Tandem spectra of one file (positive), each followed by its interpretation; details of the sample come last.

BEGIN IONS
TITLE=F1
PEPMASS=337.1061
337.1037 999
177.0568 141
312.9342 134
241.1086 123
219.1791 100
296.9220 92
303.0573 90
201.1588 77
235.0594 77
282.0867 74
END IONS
Best ion formula, uncertain: C18H18NaO5+. A better scan would help confirm this. tR 232 s.

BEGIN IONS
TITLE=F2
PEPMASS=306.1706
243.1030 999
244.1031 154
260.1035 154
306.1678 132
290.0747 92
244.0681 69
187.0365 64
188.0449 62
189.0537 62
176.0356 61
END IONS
Best ion formula, uncertain: C17H24NO4+. (p = 0.62). tR 234 s.
Assigned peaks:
  176.0356: C9H6NO3+ (C8H18O lost)
  189.0537: C11H9O3+ (C6H15NO lost)
  243.1030: C15H15O3+ (C2H9NO lost)
  306.1678: C17H24NO4+ (precursor)

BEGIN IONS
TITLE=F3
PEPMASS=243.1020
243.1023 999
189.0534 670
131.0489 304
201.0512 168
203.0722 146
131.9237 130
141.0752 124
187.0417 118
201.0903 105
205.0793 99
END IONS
C15H15O3+; most likely C15H14O3 as [M+H]+. No structure assigned. tR 214 s.

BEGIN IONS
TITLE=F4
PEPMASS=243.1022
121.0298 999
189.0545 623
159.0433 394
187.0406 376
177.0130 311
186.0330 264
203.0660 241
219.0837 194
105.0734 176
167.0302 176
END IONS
Precursor loses C4H8 to 187.0406. Formula candidates: C15H15O3+ (score 0.88, explains 52%). Assuming C15H15O3+: peaks explained: 189.0545 C11H9O3+, 187.0406 C11H7O3+, 159.0433 C10H7O2+, 121.0298 C7H5O2+. tR 220 s.

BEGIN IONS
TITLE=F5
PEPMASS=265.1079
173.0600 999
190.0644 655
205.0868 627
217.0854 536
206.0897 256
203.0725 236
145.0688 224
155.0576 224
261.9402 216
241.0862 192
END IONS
Best ion formula, uncertain: C14H17O5+. (p = 0.84). tR 211 s.
Assigned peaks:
  173.0600: C11H9O2+ (C3H8O3 lost)
  203.0725: C12H11O3+ (C2H6O2 lost)
  205.0868: C12H13O3+ (C2H4O2 lost)
  217.0854: C13H13O3+ (CH4O2 lost)

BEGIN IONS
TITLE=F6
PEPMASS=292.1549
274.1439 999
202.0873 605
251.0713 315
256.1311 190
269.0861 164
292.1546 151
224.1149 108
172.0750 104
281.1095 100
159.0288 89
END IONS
C16H22NO4+; most likely C16H21NO4 as [M+H]+. No structure assigned. (p = 0.89). tR 205 s.
Assigned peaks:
  172.0750: C11H10NO+ (C5H12O3 lost)
  202.0873: C12H12NO2+ (C4H10O2 lost)
  274.1439: C16H20NO3+ (H2O lost)
  292.1546: C16H22NO4+ (precursor)
Ranked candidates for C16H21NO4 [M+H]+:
  Edulinine, COc1c(CC(O)C(C)(C)O)c(=O)n(C)c2ccccc12 0.38
  not listed 0.62

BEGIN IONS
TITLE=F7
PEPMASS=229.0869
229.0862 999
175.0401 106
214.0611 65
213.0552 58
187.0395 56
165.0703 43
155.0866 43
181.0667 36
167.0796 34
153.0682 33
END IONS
Best ion formula, uncertain: C14H13O3+. tR 226 s.

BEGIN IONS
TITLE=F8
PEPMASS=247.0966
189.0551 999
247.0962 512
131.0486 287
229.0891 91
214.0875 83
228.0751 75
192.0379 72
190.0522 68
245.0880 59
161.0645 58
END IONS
C14H15O4+; most likely C14H14O4 as [M+H]+. No structure assigned. (p = 0.82). tR 227 s.
Assigned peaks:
  131.0486: C9H7O+ (C5H8O3 lost)
  189.0551: C11H9O3+ (C3H6O lost)
  247.0962: C14H15O4+ (precursor)

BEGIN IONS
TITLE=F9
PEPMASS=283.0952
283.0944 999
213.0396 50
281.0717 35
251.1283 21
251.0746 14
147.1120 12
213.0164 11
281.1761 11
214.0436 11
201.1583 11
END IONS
Ion formula C15H16NaO4+; adduct and structure open. This ion alone may not settle the call. tR 236 s.

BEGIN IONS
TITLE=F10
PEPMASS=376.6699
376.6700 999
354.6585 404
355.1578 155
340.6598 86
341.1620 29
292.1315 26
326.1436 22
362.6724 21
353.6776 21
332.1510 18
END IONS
Likely inorganic or metal-containing ion. A better scan would help confirm this. (p = 0.58). tR 213 s.

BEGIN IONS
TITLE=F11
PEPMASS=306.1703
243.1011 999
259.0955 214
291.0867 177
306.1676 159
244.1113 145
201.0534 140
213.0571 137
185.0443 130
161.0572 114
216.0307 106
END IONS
Best ion formula, uncertain: C17H24NO4+. (p = 0.73). tR 234 s.
Assigned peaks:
  243.1011: C15H15O3+ (C2H9NO lost)
  306.1676: C17H24NO4+ (precursor)

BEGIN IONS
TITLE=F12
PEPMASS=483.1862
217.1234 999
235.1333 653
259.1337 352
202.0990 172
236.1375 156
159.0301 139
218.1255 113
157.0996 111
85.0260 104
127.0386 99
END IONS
C23H31O11+; most likely C23H30O11 as [M+H]+. No structure assigned. (p = 0.84). tR 228 s.
Assigned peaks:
  127.0386: C6H7O3+
  159.0301: C6H7O5+
  217.1234: C14H17O2+
  235.1333: C14H19O3+
  259.1337: C16H19O3+

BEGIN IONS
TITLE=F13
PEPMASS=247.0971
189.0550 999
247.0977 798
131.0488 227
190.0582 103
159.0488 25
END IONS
Tentatively 7-methoxy-8-(3-oxobutyl)chromen-2-one, COc1ccc2ccc(=O)oc2c1CCC(C)=O or a related isomer (C14H14O4, [M+H]+). (p = 0.51). tR 225 s.
Assigned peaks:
  131.0488: C9H7O+ (C5H8O3 lost)
  189.0550: C11H9O3+ (C3H6O lost)
  247.0977: C14H15O4+ (precursor)
Ranked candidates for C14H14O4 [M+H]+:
  7-methoxy-8-(3-oxobutyl)chromen-2-one, COc1ccc2ccc(=O)oc2c1CCC(C)=O 0.42
  not listed 0.58

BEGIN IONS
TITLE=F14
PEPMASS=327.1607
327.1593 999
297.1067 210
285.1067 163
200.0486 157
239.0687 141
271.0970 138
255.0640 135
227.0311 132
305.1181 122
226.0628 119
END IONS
Ion formula C20H23O4+; adduct and structure open. A better scan would help confirm this. tR 203 s.

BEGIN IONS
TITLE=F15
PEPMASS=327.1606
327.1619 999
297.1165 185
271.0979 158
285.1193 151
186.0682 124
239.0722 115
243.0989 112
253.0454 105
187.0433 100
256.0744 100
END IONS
Best ion formula, uncertain: C20H23O4+. A better scan would help confirm this. tR 205 s.

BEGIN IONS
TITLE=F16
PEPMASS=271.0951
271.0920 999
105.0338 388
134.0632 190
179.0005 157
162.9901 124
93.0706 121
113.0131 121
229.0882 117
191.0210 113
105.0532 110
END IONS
Low-mass fragments fit 93.0706 C7H9+. tR 219 s.

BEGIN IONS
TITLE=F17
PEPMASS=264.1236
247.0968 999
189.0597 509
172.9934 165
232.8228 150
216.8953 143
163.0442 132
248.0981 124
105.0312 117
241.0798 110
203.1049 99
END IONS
Ion formula C14H18NO4+; adduct and structure open. tR 227 s.

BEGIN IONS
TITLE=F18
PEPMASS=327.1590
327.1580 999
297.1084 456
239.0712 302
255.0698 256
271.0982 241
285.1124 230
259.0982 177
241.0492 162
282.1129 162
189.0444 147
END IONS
C20H23O4+; most likely C20H22O4 as [M+H]+. No structure assigned. tR 204 s.

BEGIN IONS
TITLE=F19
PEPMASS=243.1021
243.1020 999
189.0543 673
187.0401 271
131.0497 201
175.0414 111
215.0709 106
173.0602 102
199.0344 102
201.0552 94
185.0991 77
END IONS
Ion formula C15H15O3+; adduct and structure open. Class: Coumarins and derivatives. (p = 0.99). tR 212 s.
Assigned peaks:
  131.0497: C9H7O+ (C6H8O2 lost)
  173.0602: C11H9O2+ (C4H6O lost)
  187.0401: C11H7O3+ (C4H8 lost)
  189.0543: C11H9O3+ (C4H6 lost)
  201.0552: C12H9O3+ (C3H6 lost)
  215.0709: C13H11O3+ (C2H4 lost)
  243.1020: C15H15O3+ (precursor)
Ranked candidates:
  Auraptenol, C=C(C)C(O)Cc1c(OC)ccc2ccc(=O)oc12 as [M+H-H2O]+ 0.30
  Meranzin, COc1ccc2ccc(=O)oc2c1CC(O)C(C)(C)O as [M+H-2H2O]+ 0.08
  Micromarin F, COc1ccc2ccc(=O)oc2c1CC=C(C)CO as [M+H-H2O]+ 0.05
  not listed 0.57

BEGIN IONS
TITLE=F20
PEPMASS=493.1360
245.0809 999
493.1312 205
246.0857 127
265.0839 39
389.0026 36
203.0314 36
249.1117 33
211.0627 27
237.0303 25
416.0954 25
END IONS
Best ion formula, uncertain: C23H25O12+. A better scan would help confirm this. (p = 0.77). tR 220 s.
Assigned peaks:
  245.0809: C14H13O4+
  493.1312: C23H25O12+ (precursor)

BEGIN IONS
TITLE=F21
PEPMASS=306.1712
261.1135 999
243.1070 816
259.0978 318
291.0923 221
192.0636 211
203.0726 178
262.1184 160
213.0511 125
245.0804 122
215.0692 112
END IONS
Best ion formula, uncertain: C17H24NO4+. A better scan would help confirm this. Much of the strong signal is not assigned to this ion. tR 237 s.

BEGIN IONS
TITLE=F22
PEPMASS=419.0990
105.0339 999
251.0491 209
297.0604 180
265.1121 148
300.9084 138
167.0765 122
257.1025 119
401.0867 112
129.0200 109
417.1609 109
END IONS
Best ion formula, uncertain: C20H19O10+. A better scan would help confirm this. (p = 0.79). tR 209 s.
Assigned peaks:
  105.0339: C7H5O+
  129.0200: C5H5O4+
  297.0604: C13H13O8+ (C7H6O2 lost)
  401.0867: C20H17O9+ (H2O lost)

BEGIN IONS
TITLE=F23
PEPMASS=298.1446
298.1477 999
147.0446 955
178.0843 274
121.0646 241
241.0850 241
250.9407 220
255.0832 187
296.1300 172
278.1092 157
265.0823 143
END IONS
Best ion formula, uncertain: C18H20NO3+. Much of the strong signal is not assigned to this ion. tR 211 s.

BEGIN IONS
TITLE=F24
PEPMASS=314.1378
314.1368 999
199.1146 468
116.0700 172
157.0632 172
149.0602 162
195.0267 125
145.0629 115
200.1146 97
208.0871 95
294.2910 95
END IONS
Best ion formula, uncertain: C16H21NNaO4+. This ion alone may not settle the call. tR 205 s.

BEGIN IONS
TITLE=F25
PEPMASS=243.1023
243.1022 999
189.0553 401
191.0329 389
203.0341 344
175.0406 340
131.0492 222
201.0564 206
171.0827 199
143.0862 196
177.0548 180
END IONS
Best ion formula, uncertain: C15H15O3+. tR 227 s.

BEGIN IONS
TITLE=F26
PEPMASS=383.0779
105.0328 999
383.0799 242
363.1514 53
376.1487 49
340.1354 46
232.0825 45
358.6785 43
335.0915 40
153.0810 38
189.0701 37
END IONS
Best ion formula, uncertain: C20H15O8+. May be an in-source fragment. (p = 0.54). tR 217 s.
Assigned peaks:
  105.0328: C7H5O+
  383.0799: C20H15O8+ (precursor)

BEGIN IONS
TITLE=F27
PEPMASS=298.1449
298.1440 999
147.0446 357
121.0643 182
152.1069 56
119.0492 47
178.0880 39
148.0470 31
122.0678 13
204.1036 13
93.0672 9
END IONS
[M+H]+ of C18H19NO3, probably CN(CCc1ccc(O)cc1)C(=O)C=Cc1ccc(O)cc1. (p = 0.72). tR 209 s.
Assigned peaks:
  119.0492: C8H7O+ (C10H13NO2 lost)
  121.0643: C8H9O+ (C10H11NO2 lost)
  147.0446: C9H7O2+ coumaroyl acylium
  152.1069: C9H14NO+ (C9H6O2 lost)
  178.0880: C10H12NO2+ (C8H8O lost)
  298.1440: C18H20NO3+ (precursor)
Ranked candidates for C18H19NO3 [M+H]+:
  CN(CCc1ccc(O)cc1)C(=O)C=Cc1ccc(O)cc1 0.72
  not listed 0.28

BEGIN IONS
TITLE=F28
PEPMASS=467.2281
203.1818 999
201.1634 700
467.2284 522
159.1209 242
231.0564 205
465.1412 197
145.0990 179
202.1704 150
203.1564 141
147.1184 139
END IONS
Best ion formula, uncertain: C24H35O9+. A better scan would help confirm this. (p = 0.77). tR 207 s.
Assigned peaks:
  147.1184: C11H15+
  201.1634: C15H21+
  203.1818: C15H23+
  467.2284: C24H35O9+ (precursor)

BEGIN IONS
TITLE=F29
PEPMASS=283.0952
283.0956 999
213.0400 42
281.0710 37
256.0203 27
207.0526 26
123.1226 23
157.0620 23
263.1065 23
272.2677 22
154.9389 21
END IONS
Ion formula C15H16NaO4+; adduct and structure open. This ion alone may not settle the call. tR 238 s.

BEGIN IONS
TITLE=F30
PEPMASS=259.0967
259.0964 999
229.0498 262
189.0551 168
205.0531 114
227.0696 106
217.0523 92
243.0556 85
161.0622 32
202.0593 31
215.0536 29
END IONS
C15H15O4+; most likely C15H14O4 as [M+H]+. No structure assigned. (p = 0.70). tR 223 s.
Assigned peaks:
  189.0551: C11H9O3+ (C4H6O lost)
  227.0696: C14H11O3+ (CH4O lost)
  229.0498: C13H9O4+ (C2H6 lost)
  259.0964: C15H15O4+ (precursor)

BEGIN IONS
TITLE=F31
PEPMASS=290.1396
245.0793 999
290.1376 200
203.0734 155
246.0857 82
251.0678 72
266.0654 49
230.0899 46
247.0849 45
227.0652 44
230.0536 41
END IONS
C16H20NO4+; most likely C16H19NO4 as [M+H]+. No structure assigned. (p = 0.73). tR 231 s.
Assigned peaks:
  245.0793: C14H13O4+ (C2H7N lost)
  290.1376: C16H20NO4+ (precursor)

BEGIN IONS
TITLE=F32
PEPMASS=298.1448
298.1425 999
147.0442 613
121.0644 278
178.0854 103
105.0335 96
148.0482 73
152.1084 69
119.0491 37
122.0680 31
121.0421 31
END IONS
[M+H]+ of C18H19NO3, probably CN(CCc1ccc(O)cc1)C(=O)C=Cc1ccc(O)cc1. (p = 0.70). tR 208 s.
Assigned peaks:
  105.0335: C7H5O+ (C11H15NO2 lost)
  119.0491: C8H7O+ (C10H13NO2 lost)
  121.0644: C8H9O+ (C10H11NO2 lost)
  147.0442: C9H7O2+ coumaroyl acylium
  152.1084: C9H14NO+ (C9H6O2 lost)
  178.0854: C10H12NO2+ (C8H8O lost)
  298.1425: C18H20NO3+ (precursor)
Ranked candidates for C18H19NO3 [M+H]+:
  CN(CCc1ccc(O)cc1)C(=O)C=Cc1ccc(O)cc1 0.70
  not listed 0.30

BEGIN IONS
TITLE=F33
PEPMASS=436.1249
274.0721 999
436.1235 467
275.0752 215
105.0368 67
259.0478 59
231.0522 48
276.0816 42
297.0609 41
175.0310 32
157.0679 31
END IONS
C20H22NO10+; most likely C20H21NO10 as [M+H]+. No structure assigned. (p = 0.87). tR 209 s.
Assigned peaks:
  231.0522: C9H11O7+
  274.0721: C14H12NO5+ (C6H10O5 lost)
  297.0609: C13H13O8+ (C7H9NO2 lost)
  436.1235: C20H22NO10+ (precursor)

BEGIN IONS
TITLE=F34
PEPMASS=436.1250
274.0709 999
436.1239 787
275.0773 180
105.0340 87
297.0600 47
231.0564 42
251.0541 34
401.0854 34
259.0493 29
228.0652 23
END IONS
C20H22NO10+; most likely C20H21NO10 as [M+H]+. No structure assigned. A better scan would help confirm this. (p = 0.86). tR 208 s.
Assigned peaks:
  105.0340: C7H5O+
  274.0709: C14H12NO5+ (C6H10O5 lost)
  275.0773: C11H15O8+ (C9H7NO2 lost)
  297.0600: C13H13O8+ (C7H9NO2 lost)
  436.1239: C20H22NO10+ (precursor)

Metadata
Species: Citrus sinensis
MS platform: maXis 4G
Preparation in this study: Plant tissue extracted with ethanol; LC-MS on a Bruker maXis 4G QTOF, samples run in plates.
Material: Roots
Hlb disease rating: 4.5
Genotype: rootstock: Sour Orange
Strain: Parson Brown
Health: Sick
Title: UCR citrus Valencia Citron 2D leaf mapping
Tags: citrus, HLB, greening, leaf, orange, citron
